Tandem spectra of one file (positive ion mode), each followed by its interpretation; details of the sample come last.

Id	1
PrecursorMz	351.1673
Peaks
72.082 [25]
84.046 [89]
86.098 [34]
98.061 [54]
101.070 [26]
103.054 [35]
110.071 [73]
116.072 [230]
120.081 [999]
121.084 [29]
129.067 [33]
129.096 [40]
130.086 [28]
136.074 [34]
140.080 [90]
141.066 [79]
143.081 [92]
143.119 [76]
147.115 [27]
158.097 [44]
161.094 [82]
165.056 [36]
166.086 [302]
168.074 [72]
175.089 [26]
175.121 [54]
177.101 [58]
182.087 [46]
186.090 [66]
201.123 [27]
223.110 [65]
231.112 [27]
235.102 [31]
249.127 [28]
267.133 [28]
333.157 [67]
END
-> Ion C16H23N4O5+, likely [M+H]+ of C16H22N4O5; structure open. (p = 0.83). Retention time: 1.3 min.
Peak formulas, by exact mass: 333.157 C16H21N4O4+ loss of H2O | 177.101 C10H13N2O+ | 166.086 C9H12NO2+ | 158.097 C11H12N+ | 143.119 C7H15N2O+ | 143.081 C6H11N2O2+ | 141.066 C6H9N2O2+ | 116.072 C5H10NO2+ | 110.071 C5H8N3+

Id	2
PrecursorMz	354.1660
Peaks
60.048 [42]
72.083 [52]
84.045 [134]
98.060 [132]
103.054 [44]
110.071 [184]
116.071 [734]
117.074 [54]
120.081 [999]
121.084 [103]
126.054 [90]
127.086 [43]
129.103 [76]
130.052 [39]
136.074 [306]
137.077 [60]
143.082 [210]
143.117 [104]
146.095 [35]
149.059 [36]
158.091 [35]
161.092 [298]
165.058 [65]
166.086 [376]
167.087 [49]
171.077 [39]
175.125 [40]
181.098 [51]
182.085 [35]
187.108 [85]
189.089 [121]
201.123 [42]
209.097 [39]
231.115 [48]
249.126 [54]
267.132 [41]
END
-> Ion C16H24N3O6+, likely [M+H]+ of C16H23N3O6; structure open. (p = 0.90). Retention time: 1.3 min.
Chance of each structure for C16H23N3O6 [M+H]+: Ser-Thr-Phe, CC(O)C(NC(=O)C(N)CO)C(=O)NC(Cc1ccccc1)C(=O)O: 0.30 | something else: 0.70
Peak formulas, by exact mass: 201.123 C9H17N2O3+ | 187.108 C8H15N2O3+ | 166.086 C9H12NO2+ | 161.092 C6H13N2O3+ | 143.082 C6H11N2O2+ | 127.086 C6H11N2O+ | 116.071 C5H10NO2+ | 110.071 C5H8N3+ | 103.054 C8H7+ | 98.060 C5H8NO+ | 84.045 C4H6NO+

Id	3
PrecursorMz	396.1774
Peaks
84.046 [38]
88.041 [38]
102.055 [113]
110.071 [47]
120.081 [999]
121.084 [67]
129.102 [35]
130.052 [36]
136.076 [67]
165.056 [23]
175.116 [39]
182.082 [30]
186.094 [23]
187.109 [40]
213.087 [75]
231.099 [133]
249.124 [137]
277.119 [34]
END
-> [M+H]+ of C18H25N3O7; a weak lead is Phe-Glu-Thr, CC(O)C(NC(=O)C(CCC(=O)O)NC(=O)C(N)Cc1ccccc1)C(=O)O or something close to it. (p = 0.52). Retention time: 1.4 min.
Chance of each structure for C18H25N3O7 [M+H]+: Phe-Glu-Thr, CC(O)C(NC(=O)C(CCC(=O)O)NC(=O)C(N)Cc1ccccc1)C(=O)O: 0.40 | Glu-Phe-Thr, CC(O)C(NC(=O)C(Cc1ccccc1)NC(=O)C(N)CCC(=O)O)C(=O)O: 0.20 | something else: 0.40
Peak formulas, by exact mass: 249.124 C13H17N2O3+ | 213.087 C9H13N2O4+ | 110.071 C5H8N3+ | 102.055 C4H8NO2+

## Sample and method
Species: Mus musculus
Instrument: impact
Preparation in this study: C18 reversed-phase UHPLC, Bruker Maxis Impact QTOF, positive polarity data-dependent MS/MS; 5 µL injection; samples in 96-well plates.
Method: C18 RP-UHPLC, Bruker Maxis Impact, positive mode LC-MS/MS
Tags: GNPS, Metabolomics, mus musculus
Accession: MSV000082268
